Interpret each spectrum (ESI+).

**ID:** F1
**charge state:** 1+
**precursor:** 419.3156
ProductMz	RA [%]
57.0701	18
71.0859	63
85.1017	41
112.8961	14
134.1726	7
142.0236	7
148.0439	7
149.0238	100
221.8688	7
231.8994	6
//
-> Ranked ion formulas (unconfirmed): C26H43O4+ (57% of fragment height). If C26H43O4+: peaks explained: 149.0238 C8H5O3+, 85.1017 C6H13+, 71.0859 C5H11+, 57.0701 C4H9+. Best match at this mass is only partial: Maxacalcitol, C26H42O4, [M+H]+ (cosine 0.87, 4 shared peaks). Observed at 809 s. CE 35.

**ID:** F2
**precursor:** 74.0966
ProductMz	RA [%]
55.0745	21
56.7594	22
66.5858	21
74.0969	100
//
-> Best ion formula, uncertain: C4H12N+. A better scan would help confirm this. Observed at 810 s. CE 35.

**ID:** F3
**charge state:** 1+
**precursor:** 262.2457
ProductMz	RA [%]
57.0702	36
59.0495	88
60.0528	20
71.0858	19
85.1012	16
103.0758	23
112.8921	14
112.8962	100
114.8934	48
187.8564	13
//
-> Composition C15H33O3+; not identified further. What was isolated is the M+1 isotope of that ion. Observed at 811 s. CE 35.

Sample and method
Source: Vibrio cholerae
Acquired on: Thermo Fusion Orbitrap
This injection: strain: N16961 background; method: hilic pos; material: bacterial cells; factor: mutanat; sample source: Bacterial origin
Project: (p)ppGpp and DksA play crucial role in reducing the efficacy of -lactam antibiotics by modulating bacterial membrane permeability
